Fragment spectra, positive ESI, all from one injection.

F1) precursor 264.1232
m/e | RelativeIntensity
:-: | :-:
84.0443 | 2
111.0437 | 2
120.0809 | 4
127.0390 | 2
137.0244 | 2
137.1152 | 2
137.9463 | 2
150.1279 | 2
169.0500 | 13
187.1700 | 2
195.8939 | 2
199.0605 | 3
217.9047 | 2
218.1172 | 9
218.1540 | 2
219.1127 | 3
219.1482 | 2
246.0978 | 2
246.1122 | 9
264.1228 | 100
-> Likely formula C14H17NO4 ([M+H]+, ion C14H18NO4+). Estimated probability 0.72. Observed at 246 s.
Peaks:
  84.0443 C4H6NO+
  111.0437 C6H7O2+
  120.0809 C8H10N+
  127.0390 C6H7O3+
  150.1279 C10H16N+
  169.0500 C8H9O4+ loss of C6H9N
  218.1172 C13H16NO2+ loss of CH2O2
  246.1122 C14H16NO3+ loss of H2O
  264.1228 C14H18NO4+ (precursor)

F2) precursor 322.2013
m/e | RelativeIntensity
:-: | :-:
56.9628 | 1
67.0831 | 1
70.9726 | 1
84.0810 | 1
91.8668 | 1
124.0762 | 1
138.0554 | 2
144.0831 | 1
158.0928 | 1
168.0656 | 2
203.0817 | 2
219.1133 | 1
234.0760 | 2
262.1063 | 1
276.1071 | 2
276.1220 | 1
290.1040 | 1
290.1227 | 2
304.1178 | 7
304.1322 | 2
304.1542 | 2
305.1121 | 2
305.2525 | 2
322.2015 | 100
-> Likely formula C18H27NO4 ([M+H]+, ion C18H28NO4+). Observed at 264 s.

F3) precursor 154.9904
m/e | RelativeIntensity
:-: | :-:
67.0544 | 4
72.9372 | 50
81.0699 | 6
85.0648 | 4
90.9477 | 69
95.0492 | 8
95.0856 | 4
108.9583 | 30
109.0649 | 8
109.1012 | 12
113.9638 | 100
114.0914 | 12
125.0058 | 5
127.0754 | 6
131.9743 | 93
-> Reads as inorganic or metal-containing ion. Estimated probability 0.80. Observed at 237 s.

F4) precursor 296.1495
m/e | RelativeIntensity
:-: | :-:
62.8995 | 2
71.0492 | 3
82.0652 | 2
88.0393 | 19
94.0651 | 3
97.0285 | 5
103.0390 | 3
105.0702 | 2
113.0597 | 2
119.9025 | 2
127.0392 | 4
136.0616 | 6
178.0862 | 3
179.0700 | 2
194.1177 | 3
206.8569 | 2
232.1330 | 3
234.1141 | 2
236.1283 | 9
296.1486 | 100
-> Tentative composition C15H22NO5+. A better scan would help confirm this. Estimated probability 0.90. Observed at 239 s.
Peaks:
  71.0492 C4H7O+
  82.0652 C5H8N+
  88.0393 C3H6NO2+
  94.0651 C6H8N+
  97.0285 C5H5O2+
  103.0390 C4H7O3+
  105.0702 C8H9+
  113.0597 C6H9O2+
  127.0392 C6H7O3+
  178.0862 C10H12NO2+
  179.0700 C10H11O3+
  194.1177 C11H16NO2+
  232.1330 C14H18NO2+ loss of CH2O2 + H2O
  236.1283 C13H18NO3+ loss of C2H4O2
  296.1486 C15H22NO5+ (precursor)

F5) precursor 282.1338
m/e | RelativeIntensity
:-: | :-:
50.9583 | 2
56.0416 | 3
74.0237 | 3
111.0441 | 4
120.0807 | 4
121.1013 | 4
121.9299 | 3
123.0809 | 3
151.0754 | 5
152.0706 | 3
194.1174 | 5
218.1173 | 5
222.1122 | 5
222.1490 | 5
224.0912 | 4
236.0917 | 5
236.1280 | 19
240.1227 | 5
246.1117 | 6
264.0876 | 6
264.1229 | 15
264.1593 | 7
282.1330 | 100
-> [M+H]+ of C14H19NO5; best candidate, uncertain: CC(=O)CC(C)NC(Cc1ccc(O)c(O)c1)C(=O)O. Class: Carboxylic acids and derivatives. Estimated probability 0.69. Observed at 249 s.
Structure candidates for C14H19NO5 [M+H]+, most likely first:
  CC(=O)CC(C)NC(Cc1ccc(O)c(O)c1)C(=O)O: 0.69
  CC(C)C(NC(Cc1ccc(O)cc1)C(=O)O)C(=O)O: 0.08
  none of these: 0.23
Peaks:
  74.0237 C2H4NO2+
  111.0441 C6H7O2+
  120.0807 C8H10N+
  121.1013 C9H13+
  123.0809 C8H11O+
  151.0754 C9H11O2+
  152.0706 C8H10NO2+
  194.1174 C11H16NO2+ loss of C3H4O3
  218.1173 C13H16NO2+ loss of CH2O2 + H2O
  222.1122 C12H16NO3+ loss of C2H4O2
  224.0912 C11H14NO4+ loss of C3H6O
  236.0917 C12H14NO4+ loss of C2H6O
  236.1280 C13H18NO3+ loss of CH2O2
  240.1227 C12H18NO4+ loss of C2H2O
  246.1117 C14H16NO3+ loss of 2 H2O
  264.1229 C14H18NO4+ loss of H2O
  282.1330 C14H20NO5+ (precursor)

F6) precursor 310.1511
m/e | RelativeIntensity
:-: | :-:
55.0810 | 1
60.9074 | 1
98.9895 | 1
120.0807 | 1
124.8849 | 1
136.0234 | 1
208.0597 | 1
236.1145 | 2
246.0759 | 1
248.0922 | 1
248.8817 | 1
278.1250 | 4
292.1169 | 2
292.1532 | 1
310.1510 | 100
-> Losses from the precursor: CH4O to 278.1250. By mass alone: 120.0807 C8H10N+. Observed at 245 s.

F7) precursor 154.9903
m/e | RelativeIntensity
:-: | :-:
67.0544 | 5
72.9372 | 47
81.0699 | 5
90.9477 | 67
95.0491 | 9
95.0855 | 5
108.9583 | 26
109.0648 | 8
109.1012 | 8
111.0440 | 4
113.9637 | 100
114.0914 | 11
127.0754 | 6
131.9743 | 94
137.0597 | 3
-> Reads as inorganic or metal-containing ion. Estimated probability 0.80. Observed at 249 s.

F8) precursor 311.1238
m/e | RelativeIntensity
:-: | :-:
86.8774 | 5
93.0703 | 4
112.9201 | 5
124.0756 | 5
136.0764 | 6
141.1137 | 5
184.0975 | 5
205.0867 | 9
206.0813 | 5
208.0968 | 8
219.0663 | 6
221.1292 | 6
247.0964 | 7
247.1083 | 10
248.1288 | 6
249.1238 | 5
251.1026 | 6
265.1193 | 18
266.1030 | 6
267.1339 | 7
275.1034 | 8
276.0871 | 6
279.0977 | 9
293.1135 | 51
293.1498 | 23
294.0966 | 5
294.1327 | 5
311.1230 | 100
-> Likely formula C14H18N2O6 ([M+H]+, ion C14H19N2O6+). Estimated probability 0.84. Observed at 263 s.
Peaks:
  93.0703 C7H9+
  124.0756 C7H10NO+
  136.0764 C8H10NO+
  184.0975 C9H14NO3+
  205.0867 C12H13O3+
  206.0813 C11H12NO3+
  208.0968 C11H14NO3+
  221.1292 C12H17N2O2+ loss of C2H2O4
  247.1083 C13H15N2O3+ loss of CH2O2 + H2O
  249.1238 C13H17N2O3+ loss of CH2O3
  251.1026 C12H15N2O4+ loss of C2H4O2
  266.1030 C13H16NO5+ loss of CH3NO
  267.1339 C13H19N2O4+ loss of CO2
  275.1034 C14H15N2O4+ loss of 2 H2O
  276.0871 C14H14NO5+ loss of H2O + NH3
  279.0977 C13H15N2O5+ loss of CH4O
  293.1135 C14H17N2O5+ loss of H2O
  294.0966 C14H16NO6+ loss of NH3
  311.1230 C14H19N2O6+ (precursor)

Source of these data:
Listed for the study as a whole: Synechococcus, environmental samples
Mass spectrometer: Q Exactive
Preparation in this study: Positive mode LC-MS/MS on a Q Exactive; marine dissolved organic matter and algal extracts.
Method: positive mode MS/MS, Q Exactive
Title: DOM Interlab-LCMS 2021 - lab22
